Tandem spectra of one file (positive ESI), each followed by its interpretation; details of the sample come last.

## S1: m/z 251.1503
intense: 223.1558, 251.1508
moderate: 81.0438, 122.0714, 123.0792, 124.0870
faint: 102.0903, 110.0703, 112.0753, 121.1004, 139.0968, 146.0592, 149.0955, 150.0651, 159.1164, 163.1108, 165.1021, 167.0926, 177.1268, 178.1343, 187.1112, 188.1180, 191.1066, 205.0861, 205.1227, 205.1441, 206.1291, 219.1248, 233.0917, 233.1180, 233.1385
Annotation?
Ion C12H19N4O2+, likely [M+H]+ of C12H18N4O2; structure open. Class: Diazines. Estimated probability 0.77. RT = 118 s.
Peaks: 81.0438 C4H5N2+ | 122.0714 C6H8N3+ | 123.0792 C6H9N3+• | 124.0870 C6H10N3+ | 149.0955 C10H13O+ | 206.1291 C11H16N3O+ | 223.1558 C11H19N4O+ | 251.1508 precursor
Ranked candidates for C12H18N4O2 [M+H]+: CC(=CCCO)N(C=O)Cc1cnc(C)nc1N 15% | CCC(=O)C(C)N(C=O)Cc1cnc(C)nc1N (in silico) 6% | none of these 79%

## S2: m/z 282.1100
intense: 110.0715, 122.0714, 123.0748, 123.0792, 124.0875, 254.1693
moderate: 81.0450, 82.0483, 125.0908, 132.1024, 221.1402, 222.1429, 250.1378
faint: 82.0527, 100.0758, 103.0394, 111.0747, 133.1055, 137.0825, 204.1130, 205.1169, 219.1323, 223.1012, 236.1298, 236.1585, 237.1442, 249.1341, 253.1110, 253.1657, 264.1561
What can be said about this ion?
Ion formula probably C12H17N4O2S+. The selected precursor is its M+1 isotope peak. Estimated probability 0.63. RT = 109 s

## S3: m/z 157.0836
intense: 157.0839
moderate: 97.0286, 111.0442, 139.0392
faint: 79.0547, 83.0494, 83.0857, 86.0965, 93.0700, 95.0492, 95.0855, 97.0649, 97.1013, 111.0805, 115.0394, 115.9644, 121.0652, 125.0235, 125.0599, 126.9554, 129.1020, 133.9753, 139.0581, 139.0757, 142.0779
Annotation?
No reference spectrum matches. Formula: undetermined. By mass alone: 111.0442 C6H7O2+, 97.0286 C5H5O2+, 83.0494 C5H7O+. RT = 114 s

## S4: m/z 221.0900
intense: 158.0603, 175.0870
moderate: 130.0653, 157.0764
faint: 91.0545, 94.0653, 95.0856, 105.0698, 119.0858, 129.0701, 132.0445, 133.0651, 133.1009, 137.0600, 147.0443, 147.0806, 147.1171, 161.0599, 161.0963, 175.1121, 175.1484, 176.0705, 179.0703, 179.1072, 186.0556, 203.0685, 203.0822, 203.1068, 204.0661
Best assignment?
Ion C11H13N2O3+, likely [M+H]+ of C11H12N2O3; structure open. Class: Carboxylic acids and derivatives. Estimated probability 0.86. RT = 111 s.
Peaks: 130.0653 C9H8N+ | 132.0445 C8H6NO+ | 157.0764 C10H9N2+ | 158.0603 C10H8NO+ | 175.0870 C10H11N2O+ | 204.0661 C11H10NO3+
Ranked candidates: Oxindolylalanine, NC(CC1C(=O)Nc2ccccc21)C(=O)O as [M+H]+ 10% | 2-hydroxy-tryptophan, NC(Cc1c(O)[nH]c2ccccc12)C(=O)O as [M+H]+ 6% | NC(Cc1cccc(CC(=O)NO)c1)C(=O)O as [M+H-H2O]+ 3% | none of these 81%

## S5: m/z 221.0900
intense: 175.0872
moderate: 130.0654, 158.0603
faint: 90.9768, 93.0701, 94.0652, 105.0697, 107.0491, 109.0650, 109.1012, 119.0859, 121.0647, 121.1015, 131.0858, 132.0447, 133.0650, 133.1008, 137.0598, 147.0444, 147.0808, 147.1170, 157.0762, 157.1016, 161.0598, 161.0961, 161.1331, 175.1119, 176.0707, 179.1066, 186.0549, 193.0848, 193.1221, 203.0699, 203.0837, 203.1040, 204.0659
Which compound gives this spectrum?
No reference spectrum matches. Formula: undetermined. RT = 105 s

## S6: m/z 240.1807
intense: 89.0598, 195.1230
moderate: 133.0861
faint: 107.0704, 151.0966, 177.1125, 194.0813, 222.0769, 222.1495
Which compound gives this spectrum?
Likely 3,6,9,12-Tetraoxatetradecan-1-ol, CCOCCOCCOCCOCCO (C10H22O5, [M+NH4]+). Class: Organooxygen compounds. Estimated probability 0.73. RT = 111 s.
Peaks: 89.0598 C4H9O2+ | 107.0704 C4H11O3+ from *OCCOCCO | 151.0966 C6H15O4+ from *OCCOCCOCCO | 177.1125 C8H17O4+ | 195.1230 C8H19O5+
Ranked candidates for C10H22O5 [M+NH4]+: 3,6,9,12-Tetraoxatetradecan-1-ol, CCOCCOCCOCCOCCO 73% | none of these 27%

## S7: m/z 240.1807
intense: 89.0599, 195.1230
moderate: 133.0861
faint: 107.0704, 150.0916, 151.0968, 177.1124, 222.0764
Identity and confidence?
Likely 3,6,9,12-Tetraoxatetradecan-1-ol, CCOCCOCCOCCOCCO (C10H22O5, [M+NH4]+). Class: Organooxygen compounds. Estimated probability 0.73. RT = 116 s.
Peaks: 89.0599 C4H9O2+ | 107.0704 C4H11O3+ from *OCCOCCO | 151.0968 C6H15O4+ from *OCCOCCOCCO | 177.1124 C8H17O4+ | 195.1230 C8H19O5+
Ranked candidates for C10H22O5 [M+NH4]+: 3,6,9,12-Tetraoxatetradecan-1-ol, CCOCCOCCOCCOCCO 73% | none of these 27%

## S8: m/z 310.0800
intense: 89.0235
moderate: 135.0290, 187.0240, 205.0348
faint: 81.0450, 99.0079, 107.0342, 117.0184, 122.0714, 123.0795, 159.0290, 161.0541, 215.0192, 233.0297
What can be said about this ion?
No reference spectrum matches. Tentative formulas, best first: C9H17N3O7P+ (score 0.34, explains 90%). By mass alone: 122.0714 C6H8N3+, 99.0079 C4H3O3+, 89.0235 C3H5O3+. RT = 106 s

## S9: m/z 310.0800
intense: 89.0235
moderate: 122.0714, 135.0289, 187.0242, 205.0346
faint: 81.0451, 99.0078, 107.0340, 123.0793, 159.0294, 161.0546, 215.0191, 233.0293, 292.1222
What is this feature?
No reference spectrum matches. Tentative formulas, best first: C9H17N3O7P+ (score 0.31, explains 88%). By mass alone: 122.0714 C6H8N3+, 89.0235 C3H5O3+. RT = 101 s

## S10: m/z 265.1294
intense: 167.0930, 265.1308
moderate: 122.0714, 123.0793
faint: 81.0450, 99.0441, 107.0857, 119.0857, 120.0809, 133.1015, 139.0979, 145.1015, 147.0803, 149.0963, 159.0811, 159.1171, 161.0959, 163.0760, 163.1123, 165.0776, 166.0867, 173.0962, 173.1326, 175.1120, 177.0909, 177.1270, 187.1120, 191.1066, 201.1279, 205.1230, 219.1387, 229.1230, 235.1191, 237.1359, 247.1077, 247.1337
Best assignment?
Ion formula C12H17N4O3+; adduct and structure open. This scan alone may not settle the call. Estimated probability 0.93. RT = 99 s.
Peaks: 81.0450 C4H5N2+ | 99.0441 C5H7O2+ | 119.0857 C9H11+ | 120.0809 C8H10N+ | 122.0714 C6H8N3+ | 123.0793 C6H9N3+• | 139.0979 C6H11N4+ | 147.0803 C10H11O+ | 166.0867 C9H12NO2+ | 167.0930 C7H11N4O+ | 235.1191 C11H15N4O2+ | 237.1359 C11H17N4O2+ | 265.1308 precursor

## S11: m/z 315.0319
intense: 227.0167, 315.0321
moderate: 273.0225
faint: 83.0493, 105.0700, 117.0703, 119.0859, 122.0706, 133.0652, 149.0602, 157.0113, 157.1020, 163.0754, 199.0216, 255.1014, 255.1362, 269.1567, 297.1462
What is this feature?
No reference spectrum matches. Tentative formulas, best first: C16H11O5S+ (score 0.49, explains 75%). Precursor loses C2H2O to 273.0225. RT = 104 s

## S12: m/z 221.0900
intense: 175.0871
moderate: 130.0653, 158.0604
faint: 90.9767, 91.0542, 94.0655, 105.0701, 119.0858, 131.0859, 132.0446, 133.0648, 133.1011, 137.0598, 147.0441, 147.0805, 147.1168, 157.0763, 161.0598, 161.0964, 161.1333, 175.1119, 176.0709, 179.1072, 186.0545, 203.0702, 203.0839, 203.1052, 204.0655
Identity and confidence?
Ion C11H13N2O3+, likely [M+H]+ of C11H12N2O3; structure open. Class: Carboxylic acids and derivatives. Estimated probability 0.85. RT = 116 s.
Peaks: 130.0653 C9H8N+ | 132.0446 C8H6NO+ | 157.0763 C10H9N2+ | 158.0604 C10H8NO+ | 175.0871 C10H11N2O+
Ranked candidates: Oxindolylalanine, NC(CC1C(=O)Nc2ccccc21)C(=O)O as [M+H]+ 10% | 2-hydroxy-tryptophan, NC(Cc1c(O)[nH]c2ccccc12)C(=O)O as [M+H]+ 6% | NC(Cc1cccc(CC(=O)NO)c1)C(=O)O as [M+H-H2O]+ 3% | none of these 81%

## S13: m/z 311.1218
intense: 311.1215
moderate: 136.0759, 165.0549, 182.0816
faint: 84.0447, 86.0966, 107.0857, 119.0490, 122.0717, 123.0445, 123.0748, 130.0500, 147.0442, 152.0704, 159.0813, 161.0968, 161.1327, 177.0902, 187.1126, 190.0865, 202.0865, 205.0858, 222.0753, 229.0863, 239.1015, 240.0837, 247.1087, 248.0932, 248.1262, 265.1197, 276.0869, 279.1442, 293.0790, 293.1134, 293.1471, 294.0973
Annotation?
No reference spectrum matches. Tentative formulas, best first: C12H20N2NaO6+ (score 0.23, explains 59%). By mass alone: 136.0759 C8H10NO+, 130.0500 C5H8NO3+, 123.0445 C7H7O2+, 107.0857 C8H11+, 86.0966 C5H12N+, 84.0447 C4H6NO+. RT = 117 s

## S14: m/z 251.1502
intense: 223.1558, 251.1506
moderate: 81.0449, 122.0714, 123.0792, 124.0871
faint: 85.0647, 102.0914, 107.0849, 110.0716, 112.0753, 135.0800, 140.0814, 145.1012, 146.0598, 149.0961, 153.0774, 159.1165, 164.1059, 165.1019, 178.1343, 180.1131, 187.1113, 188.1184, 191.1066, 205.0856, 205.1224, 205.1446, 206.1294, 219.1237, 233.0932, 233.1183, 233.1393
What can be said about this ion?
Ion C12H19N4O2+, likely [M+H]+ of C12H18N4O2; structure open. Class: Diazines. Estimated probability 0.74. RT = 101 s.
Peaks: 81.0449 C4H5N2+ | 102.0914 C5H12NO+ | 122.0714 C6H8N3+ | 123.0792 C6H9N3+• | 124.0871 C6H10N3+ | 206.1294 C11H16N3O+ | 223.1558 C11H19N4O+ | 251.1506 precursor
Ranked candidates for C12H18N4O2 [M+H]+: CC(=CCCO)N(C=O)Cc1cnc(C)nc1N 19% | CCC(=O)C(C)N(C=O)Cc1cnc(C)nc1N (in silico) 9% | none of these 72%

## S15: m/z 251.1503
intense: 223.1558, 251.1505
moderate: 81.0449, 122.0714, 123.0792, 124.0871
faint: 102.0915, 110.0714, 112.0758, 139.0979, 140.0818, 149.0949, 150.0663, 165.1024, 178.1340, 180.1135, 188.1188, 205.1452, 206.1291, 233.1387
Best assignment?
Ion C12H19N4O2+, likely [M+H]+ of C12H18N4O2; structure open. Class: Diazines. Estimated probability 0.74. RT = 112 s.
Peaks: 81.0449 C4H5N2+ | 102.0915 C5H12NO+ | 122.0714 C6H8N3+ | 123.0792 C6H9N3+• | 124.0871 C6H10N3+ | 206.1291 C11H16N3O+ | 223.1558 C11H19N4O+ | 251.1505 precursor
Ranked candidates for C12H18N4O2 [M+H]+: CC(=CCCO)N(C=O)Cc1cnc(C)nc1N 19% | CCC(=O)C(C)N(C=O)Cc1cnc(C)nc1N (in silico) 9% | none of these 72%

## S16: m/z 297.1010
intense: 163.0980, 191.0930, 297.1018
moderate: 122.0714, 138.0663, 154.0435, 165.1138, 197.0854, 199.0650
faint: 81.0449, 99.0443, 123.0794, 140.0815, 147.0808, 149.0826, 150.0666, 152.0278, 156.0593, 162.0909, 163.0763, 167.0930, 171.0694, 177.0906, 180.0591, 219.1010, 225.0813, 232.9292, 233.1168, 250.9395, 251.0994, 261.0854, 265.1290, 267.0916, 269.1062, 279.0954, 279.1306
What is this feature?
Ion C12H17N4O3S+, likely [M+H]+ of C12H16N4O3S; structure open. Estimated probability 0.73. RT = 110 s.
Peaks: 81.0449 C4H5N2+ | 122.0714 C6H8N3+ | 138.0663 C6H8N3O+ | 152.0278 C6H6N3S+ | 154.0435 C6H8N3S+ | 163.0980 C8H11N4+ | 165.1138 C8H13N4+ | 167.0930 C7H11N4O+ | 171.0694 C6H11N4S+ | 191.0930 C9H11N4O+ | 197.0854 C8H13N4S+ | 199.0650 C7H11N4OS+ | 225.0813 C9H13N4OS+ | 265.1290 C12H17N4O3+ | 269.1062 C11H17N4O2S+ | 297.1018 precursor

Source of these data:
Source: Pseudo-nitzschia delicatissima
Instrument: Q-Exactive
Material: culture dissolved organic matter
Extract: filtered (DOM)
Project: Pseudonitzschia Metabolomes
Keywords: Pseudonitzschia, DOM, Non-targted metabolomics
